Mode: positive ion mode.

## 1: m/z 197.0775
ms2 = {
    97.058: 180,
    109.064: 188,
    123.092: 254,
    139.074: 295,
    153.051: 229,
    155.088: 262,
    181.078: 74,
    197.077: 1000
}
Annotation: Tentative composition C8H14NaO4+. A better scan would help confirm this. Elutes at 0.8 min.

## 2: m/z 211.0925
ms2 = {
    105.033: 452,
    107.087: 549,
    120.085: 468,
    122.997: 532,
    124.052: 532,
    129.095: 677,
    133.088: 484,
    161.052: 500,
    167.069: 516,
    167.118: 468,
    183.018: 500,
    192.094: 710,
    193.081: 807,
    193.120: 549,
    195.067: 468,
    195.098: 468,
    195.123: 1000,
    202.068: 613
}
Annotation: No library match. No formula scored well. Losses from the precursor: H2O to 193.081. By mass alone: 107.087 C8H11+. Elutes at 0.8 min.

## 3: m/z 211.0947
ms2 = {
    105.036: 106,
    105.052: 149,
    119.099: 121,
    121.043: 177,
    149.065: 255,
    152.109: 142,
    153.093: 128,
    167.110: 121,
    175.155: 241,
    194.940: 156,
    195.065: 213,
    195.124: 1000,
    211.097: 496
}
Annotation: Tentative composition C11H15O4+. A better scan would help confirm this. Much of the strong signal is not assigned to this ion. Elutes at 0.9 min.

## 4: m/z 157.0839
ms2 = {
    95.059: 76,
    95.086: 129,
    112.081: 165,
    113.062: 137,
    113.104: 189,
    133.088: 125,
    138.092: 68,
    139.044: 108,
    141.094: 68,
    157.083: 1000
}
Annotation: Tentative composition C6H14NaO3+. A better scan would help confirm this. Elutes at 0.9 min.

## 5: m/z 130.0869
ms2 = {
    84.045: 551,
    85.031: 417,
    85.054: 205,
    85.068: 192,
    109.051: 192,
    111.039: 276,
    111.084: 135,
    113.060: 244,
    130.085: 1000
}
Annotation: Likely formula C6H11NO2 ([M+H]+, ion C6H12NO2+). Elutes at 0.9 min.

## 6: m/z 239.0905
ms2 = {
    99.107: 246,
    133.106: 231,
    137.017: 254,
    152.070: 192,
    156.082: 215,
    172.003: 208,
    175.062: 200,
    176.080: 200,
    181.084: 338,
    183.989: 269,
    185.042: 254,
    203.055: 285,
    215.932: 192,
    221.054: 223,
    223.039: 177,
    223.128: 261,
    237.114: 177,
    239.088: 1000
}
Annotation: Tentative composition C10H16NaO5+. Another ion of the same compound would help confirm this. Elutes at 1.0 min.

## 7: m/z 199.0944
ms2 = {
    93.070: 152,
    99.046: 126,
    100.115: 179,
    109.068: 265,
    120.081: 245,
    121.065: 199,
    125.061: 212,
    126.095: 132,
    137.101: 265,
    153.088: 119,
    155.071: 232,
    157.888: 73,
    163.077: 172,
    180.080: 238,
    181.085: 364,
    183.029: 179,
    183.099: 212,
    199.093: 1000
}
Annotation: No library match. No formula scored well. Losses from the precursor: H2O to 181.085, CH2O2 to 153.088. Elutes at 1.2 min.

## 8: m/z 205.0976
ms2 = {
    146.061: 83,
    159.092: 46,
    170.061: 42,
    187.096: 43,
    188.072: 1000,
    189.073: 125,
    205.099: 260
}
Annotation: Likely Tryptophan, NC(Cc1c[nH]c2ccccc12)C(=O)O (C11H12N2O2, [M+H]+). Class: Indoles and derivatives. Estimated probability 0.75. Elutes at 1.2 min.
Peaks: 205.099 C11H13N2O2+ precursor; 188.072 C11H10NO2+ loss of NH3; 170.061 C11H8NO+ loss of H2O + NH3; 159.092 C10H11N2+ tryptophan immonium; 146.061 C9H8NO+ loss of C2H5NO
Candidates for C11H12N2O2 [M+H]+, with the chance of each: 0.75 Tryptophan, NC(Cc1c[nH]c2ccccc12)C(=O)O; 0.25 other

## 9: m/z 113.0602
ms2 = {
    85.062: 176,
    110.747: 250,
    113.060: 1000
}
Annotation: The ion is C6H9O2+. A better scan would help confirm this. Elutes at 1.2 min.

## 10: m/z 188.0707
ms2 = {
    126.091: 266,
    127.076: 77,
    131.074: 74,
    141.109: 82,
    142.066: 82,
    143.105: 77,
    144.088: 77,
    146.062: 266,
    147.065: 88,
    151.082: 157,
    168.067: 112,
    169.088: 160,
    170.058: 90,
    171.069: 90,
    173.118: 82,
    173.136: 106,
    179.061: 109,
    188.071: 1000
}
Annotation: Tentative composition C11H10NO2+. Elutes at 1.2 min.

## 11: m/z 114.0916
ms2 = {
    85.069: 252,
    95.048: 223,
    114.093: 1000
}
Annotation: The ion is C6H12NO+. A better scan would help confirm this. Elutes at 1.2 min.

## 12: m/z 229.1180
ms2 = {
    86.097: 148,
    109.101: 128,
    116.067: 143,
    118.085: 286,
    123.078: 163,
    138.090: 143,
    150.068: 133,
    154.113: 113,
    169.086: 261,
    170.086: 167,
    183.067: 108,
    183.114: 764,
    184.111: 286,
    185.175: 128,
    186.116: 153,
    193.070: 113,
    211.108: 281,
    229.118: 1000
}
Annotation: Tentative composition C10H17N2O4+. Estimated probability 0.55. Elutes at 1.2 min.
Peaks: 229.118 C10H17N2O4+ precursor; 211.108 C10H15N2O3+ loss of H2O; 183.114 C9H15N2O2+ loss of CH2O2; 183.067 C9H11O4+ loss of CH6N2; 169.086 C9H13O3+ loss of CH4N2O; 138.090 C8H12NO+ loss of C2H5NO3; 118.085 C5H12NO2+; 109.101 C8H13+; 86.097 C5H12N+
Candidates for C10H16N2O4 [M+H]+, with the chance of each: 0.17 Pyroglutamylvaline, CC(C)C(NC(=O)C1CCC(=O)N1)C(=O)O; 0.83 other

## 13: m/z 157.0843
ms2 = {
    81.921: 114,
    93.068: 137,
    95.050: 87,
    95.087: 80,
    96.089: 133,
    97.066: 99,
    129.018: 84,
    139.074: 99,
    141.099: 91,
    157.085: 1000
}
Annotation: Tentative composition C8H13O3+. A better scan would help confirm this. Estimated probability 0.51. Elutes at 1.3 min.
Peaks: 157.085 C8H13O3+ precursor; 139.074 C8H11O2+ loss of H2O; 97.066 C6H9O+ loss of C2H4O2; 95.087 C7H11+ loss of CH2O3; 95.050 C6H7O+ loss of C2H6O2; 93.068 C7H9+ loss of CH2O2 + H2O
Candidates for C8H12O3 [M+H]+, with the chance of each: 0.07 2,2-dimethyl-3-oxocyclopentane-1-carboxylic acid, CC1(C)C(=O)CCC1C(=O)O; 0.03 2-oxo-5-propyloxolane-3-carbaldehyde, CCCC1CC(C=O)C(=O)O1; 0.90 other

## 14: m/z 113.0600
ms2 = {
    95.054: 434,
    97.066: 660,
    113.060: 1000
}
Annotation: Tentative composition C6H9O2+. A better scan would help confirm this. Elutes at 1.3 min.

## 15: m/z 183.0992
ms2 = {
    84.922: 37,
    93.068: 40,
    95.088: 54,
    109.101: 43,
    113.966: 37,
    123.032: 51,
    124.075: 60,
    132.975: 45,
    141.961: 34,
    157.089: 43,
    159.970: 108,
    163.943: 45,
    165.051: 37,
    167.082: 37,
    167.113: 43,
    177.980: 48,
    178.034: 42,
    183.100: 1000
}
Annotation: Tentative composition C10H15O3+. A better scan would help confirm this. Elutes at 1.3 min.

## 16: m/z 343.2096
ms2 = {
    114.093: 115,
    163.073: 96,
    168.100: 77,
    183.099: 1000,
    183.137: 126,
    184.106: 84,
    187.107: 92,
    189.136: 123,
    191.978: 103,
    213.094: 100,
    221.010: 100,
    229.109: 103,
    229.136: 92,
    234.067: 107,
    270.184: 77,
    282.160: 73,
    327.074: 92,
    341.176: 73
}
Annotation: The ion is C16H32NaO6+. A better scan would help confirm this. Estimated probability 0.95. Elutes at 1.3 min.
Peaks: 183.099 C8H16NaO3+

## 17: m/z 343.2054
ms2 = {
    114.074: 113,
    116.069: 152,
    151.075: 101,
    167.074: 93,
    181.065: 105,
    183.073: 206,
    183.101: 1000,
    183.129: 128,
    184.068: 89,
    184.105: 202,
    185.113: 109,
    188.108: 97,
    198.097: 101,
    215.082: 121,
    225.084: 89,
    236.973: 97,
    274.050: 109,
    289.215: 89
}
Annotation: Tentative composition C16H32NaO6+. A better scan would help confirm this. Elutes at 1.4 min.

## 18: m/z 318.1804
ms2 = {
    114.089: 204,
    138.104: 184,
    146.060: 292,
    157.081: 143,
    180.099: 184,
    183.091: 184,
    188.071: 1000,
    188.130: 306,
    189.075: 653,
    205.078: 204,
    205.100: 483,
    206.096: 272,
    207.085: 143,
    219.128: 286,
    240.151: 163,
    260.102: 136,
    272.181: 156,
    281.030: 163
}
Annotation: Tentative composition C17H24N3O3+. Class: Carboxylic acids and derivatives. Estimated probability 0.57. Elutes at 1.4 min.
Peaks: 260.102 C13H14N3O3+ loss of C4H10; 240.151 C15H18N3+ loss of C2H6O3; 206.096 C15H12N+; 205.100 C16H13+; 205.078 C14H9N2+; 188.130 C9H18NO3+; 188.071 C11H10NO2+; 183.091 C12H11N2+; 146.060 C9H8NO+; 138.104 C7H12N3+
Candidates for C17H23N3O3 [M+H]+, with the chance of each: 0.08 CN(C)CCCC(=O)NC(Cc1c[nH]c2ccccc12)C(=O)O (in silico); 0.04 2-(6-aminohexanoylamino)-3-(1H-indol-3-yl)propanoic acid, NCCCCCC(=O)NC(Cc1c[nH]c2ccccc12)C(=O)O (in silico); 0.88 other

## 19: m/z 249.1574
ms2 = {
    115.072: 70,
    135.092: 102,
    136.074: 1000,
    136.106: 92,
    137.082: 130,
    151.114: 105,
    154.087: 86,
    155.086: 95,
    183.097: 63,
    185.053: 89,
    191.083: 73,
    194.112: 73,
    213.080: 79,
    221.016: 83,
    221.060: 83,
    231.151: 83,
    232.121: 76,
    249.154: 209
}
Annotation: The ion is C12H22N2NaO2+. A better scan would help confirm this. Estimated probability 0.98. Elutes at 1.4 min.
Peaks: 154.087 C8H12NO2+ loss of C4H10NNa; 135.092 C8H11N2+

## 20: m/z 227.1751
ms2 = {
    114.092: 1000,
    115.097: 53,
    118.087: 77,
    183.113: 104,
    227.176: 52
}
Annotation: The ion is C12H23N2O2+. A better scan would help confirm this. Estimated probability 0.97. Elutes at 1.4 min.
Peaks: 227.176 C12H23N2O2+ precursor; 183.113 C9H15N2O2+ loss of C3H8; 118.087 C5H12NO2+; 114.092 C6H12NO+

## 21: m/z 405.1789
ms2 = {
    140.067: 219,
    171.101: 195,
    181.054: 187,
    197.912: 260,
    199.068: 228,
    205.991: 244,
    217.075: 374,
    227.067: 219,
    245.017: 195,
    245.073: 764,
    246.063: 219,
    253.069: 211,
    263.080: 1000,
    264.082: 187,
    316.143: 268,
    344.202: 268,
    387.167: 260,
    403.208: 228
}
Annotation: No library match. Formula candidates: C20H26FN4O2S+, score 0.81; C16H29N4O6S+, score 0.12. If right, neutral C20H25FN4O2S, [M+H]+. Assuming C20H26FN4O2S+: assigned ions: 387.167 C20H24FN4OS+, 316.143 C17H19FN3O2+, 245.017 C12H6FN2OS+, 140.067 C3H11FN3S+. Losses from the precursor: H2O to 387.167. Elutes at 1.4 min.

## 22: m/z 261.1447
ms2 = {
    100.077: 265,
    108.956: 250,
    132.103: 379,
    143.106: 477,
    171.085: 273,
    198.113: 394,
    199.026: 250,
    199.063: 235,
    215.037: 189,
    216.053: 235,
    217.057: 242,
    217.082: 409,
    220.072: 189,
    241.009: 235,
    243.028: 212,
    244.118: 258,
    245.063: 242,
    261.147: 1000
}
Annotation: Tentative composition C11H21N2O5+. A better scan would help confirm this. Much of the strong signal is not assigned to this ion. Elutes at 1.5 min.

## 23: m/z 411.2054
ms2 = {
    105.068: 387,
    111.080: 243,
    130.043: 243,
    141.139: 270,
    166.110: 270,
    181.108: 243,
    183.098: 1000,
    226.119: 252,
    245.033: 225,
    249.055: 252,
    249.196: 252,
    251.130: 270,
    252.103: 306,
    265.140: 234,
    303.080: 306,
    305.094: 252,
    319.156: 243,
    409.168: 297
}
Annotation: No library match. No formula scored well. By mass alone: 141.139 C8H17N2+. Elutes at 1.5 min.

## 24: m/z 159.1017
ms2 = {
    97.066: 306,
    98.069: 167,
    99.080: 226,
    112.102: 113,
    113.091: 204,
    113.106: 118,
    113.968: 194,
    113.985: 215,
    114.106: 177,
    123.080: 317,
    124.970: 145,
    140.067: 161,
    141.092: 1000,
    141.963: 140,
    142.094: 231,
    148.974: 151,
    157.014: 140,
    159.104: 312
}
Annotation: The ion is C8H15O3+. Elutes at 1.5 min.

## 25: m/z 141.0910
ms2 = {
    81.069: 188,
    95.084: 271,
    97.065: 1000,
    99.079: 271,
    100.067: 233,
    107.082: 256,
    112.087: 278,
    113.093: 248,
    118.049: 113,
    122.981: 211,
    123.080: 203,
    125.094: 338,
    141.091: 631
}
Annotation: Likely formula C8H12O2 ([M+H]+, ion C8H13O2+). Estimated probability 0.77. Elutes at 1.6 min.
Peaks: 141.091 C8H13O2+ precursor; 123.080 C8H11O+ loss of H2O; 99.079 C6H11O+ loss of C2H2O; 97.065 C6H9O+ loss of C2H4O; 95.084 C7H11+ loss of CH2O2; 81.069 C6H9+ loss of C2H4O2
Candidates for C8H12O2 [M+H]+, with the chance of each: 0.10 Dimedone, CC1(C)CC(=O)CC(=O)C1; 0.08 2-(4-methyl-2-oxocyclopentyl)acetaldehyde, CC1CC(=O)C(CC=O)C1; 0.82 other

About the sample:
Organism or sample type: Homo sapiens
MS platform: maXis
Clinical group: healthy
Method: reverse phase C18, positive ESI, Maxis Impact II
Time: Week 10
Material: skin swab, lower back
Data set: Lululemon clothes study
Keywords: clothes, beauty
Repository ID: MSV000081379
